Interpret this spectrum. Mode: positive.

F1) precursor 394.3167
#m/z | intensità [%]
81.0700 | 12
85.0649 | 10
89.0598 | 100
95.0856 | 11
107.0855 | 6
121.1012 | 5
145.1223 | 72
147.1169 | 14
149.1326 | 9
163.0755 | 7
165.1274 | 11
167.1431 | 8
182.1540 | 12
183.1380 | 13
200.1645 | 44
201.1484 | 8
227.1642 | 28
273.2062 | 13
Best ion formula, uncertain: C20H44NO6+. Another ion of the same compound would help confirm this. It comes off at 616 s.
Peaks: m/z 201.1484 C11H21O3+ (loss of C9H23NO3) | m/z 200.1645 C11H22NO2+ (loss of C9H22O4) | m/z 183.1380 C11H19O2+ | m/z 182.1540 C11H20NO+ | m/z 167.1431 C11H19O+ | m/z 165.1274 C11H17O+ | m/z 163.0755 C10H11O2+ | m/z 149.1326 C11H17+ | m/z 147.1169 C11H15+ | m/z 145.1223 C8H17O2+ | m/z 107.0855 C8H11+ | m/z 95.0856 C7H11+ | m/z 89.0598 C4H9O2+ | m/z 85.0649 C5H9O+ | m/z 81.0700 C6H9+

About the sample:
Source given for the study: environmental samples
Acquired on: Q Exactive
Study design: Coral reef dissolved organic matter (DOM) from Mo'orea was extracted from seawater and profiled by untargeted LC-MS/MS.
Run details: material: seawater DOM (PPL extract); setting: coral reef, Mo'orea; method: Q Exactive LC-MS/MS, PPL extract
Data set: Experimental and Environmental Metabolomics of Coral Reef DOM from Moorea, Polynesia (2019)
